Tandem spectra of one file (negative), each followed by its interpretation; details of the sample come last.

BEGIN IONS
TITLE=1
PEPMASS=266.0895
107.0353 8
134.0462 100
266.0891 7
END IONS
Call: Likely Adenosine, Nc1ncnc2c1ncn2C1OC(CO)C(O)C1O (C10H13N5O4, [M-H]-). Estimated probability 0.78. Collision energy 27.5.
Fragment ions: m/z 107.0353 C3H7O4-; m/z 134.0462 C4H8NO4-; m/z 266.0891 precursor
Candidates for C10H13N5O4 [M-H]-, with the chance of each: 0.78 Adenosine, Nc1ncnc2c1ncn2C1OC(CO)C(O)C1O; 0.22 something else

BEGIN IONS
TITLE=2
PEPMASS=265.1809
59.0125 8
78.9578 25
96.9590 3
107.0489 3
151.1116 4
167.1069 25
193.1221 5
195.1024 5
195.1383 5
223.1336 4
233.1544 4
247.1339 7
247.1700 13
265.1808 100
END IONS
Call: The ion is C16H25O3-. Collision energy 27.5.

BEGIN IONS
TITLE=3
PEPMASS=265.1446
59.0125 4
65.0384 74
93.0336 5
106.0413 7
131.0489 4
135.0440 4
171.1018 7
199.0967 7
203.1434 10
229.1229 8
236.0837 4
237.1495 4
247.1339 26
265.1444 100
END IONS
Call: The ion is C15H21O4-. Collision energy 27.5.

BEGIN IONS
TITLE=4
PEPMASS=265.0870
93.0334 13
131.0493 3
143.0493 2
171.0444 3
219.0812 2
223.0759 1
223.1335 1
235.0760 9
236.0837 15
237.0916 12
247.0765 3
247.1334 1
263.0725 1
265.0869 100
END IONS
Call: Losses from the precursor: H2O to 247.0765, CO to 237.0916, CH2O to 235.0760, CH2O2 to 219.0812. Collision energy 27.5.

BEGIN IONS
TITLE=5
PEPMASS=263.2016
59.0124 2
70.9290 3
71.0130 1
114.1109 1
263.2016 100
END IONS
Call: Ion C17H27O2-, likely [M-H]- of C17H28O2; structure open. Collision energy 27.5.

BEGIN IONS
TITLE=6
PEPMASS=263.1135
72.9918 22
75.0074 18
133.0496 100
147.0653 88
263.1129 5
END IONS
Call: The ion is C11H19O7-. Collision energy 27.5.

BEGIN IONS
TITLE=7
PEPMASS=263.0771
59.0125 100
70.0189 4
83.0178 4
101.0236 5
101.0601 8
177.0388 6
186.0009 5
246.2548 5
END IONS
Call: Ion C10H15O8-, likely [M-H]- of C10H16O8; structure open. Collision energy 27.5.

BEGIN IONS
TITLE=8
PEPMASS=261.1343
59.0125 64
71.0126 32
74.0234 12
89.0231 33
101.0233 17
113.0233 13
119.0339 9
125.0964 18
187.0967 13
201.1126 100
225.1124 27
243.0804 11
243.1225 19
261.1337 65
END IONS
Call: The ion is C12H21O6-. Collision energy 27.5.

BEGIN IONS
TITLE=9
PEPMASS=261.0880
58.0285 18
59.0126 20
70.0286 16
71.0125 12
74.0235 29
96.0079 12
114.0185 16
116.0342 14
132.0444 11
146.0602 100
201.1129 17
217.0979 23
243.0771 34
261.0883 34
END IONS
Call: Ion C13H13N2O4-, likely [M-H]- of C13H14N2O4; structure open. Collision energy 27.5.

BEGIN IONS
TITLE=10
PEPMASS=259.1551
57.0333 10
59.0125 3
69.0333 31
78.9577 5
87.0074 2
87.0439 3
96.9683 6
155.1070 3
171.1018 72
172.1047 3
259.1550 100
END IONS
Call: Ion formula probably C13H23O5-. The call may need more than this one scan. Collision energy 27.5.

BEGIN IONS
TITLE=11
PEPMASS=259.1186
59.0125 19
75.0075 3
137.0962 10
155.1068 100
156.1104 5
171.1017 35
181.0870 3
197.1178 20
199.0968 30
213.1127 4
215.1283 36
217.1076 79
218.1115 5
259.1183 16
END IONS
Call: Losses from the precursor: C2H2O to 217.1076, CO2 to 215.1283. Collision energy 27.5.

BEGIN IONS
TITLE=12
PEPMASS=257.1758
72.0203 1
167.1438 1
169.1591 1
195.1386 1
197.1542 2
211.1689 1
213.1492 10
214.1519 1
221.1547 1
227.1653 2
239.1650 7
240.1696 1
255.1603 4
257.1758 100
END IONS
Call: The ion is C14H25O4-. Collision energy 27.5.

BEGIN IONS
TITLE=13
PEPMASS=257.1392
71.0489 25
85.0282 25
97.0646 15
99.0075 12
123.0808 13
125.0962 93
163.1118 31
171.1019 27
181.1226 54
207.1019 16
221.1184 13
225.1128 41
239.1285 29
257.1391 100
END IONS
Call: Ion formula probably C13H21O5-. The call may need more than this one scan. Collision energy 27.5.

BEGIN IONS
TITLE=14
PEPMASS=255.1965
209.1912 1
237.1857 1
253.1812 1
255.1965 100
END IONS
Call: The ion is C15H27O3-. Estimated probability 1.00. Collision energy 27.5.
Fragment ions: m/z 209.1912 C14H25O- loss of CH2O2; m/z 237.1857 C15H25O2- loss of H2O; m/z 255.1965 precursor

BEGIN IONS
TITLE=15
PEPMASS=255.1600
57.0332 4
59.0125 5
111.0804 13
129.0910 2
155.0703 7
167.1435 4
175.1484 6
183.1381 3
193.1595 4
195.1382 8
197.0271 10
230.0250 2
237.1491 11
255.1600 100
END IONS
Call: The ion is C14H23O4-. Collision energy 27.5.

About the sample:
Study organism: Cucurbita moschata
MS platform: Q Exactive
Data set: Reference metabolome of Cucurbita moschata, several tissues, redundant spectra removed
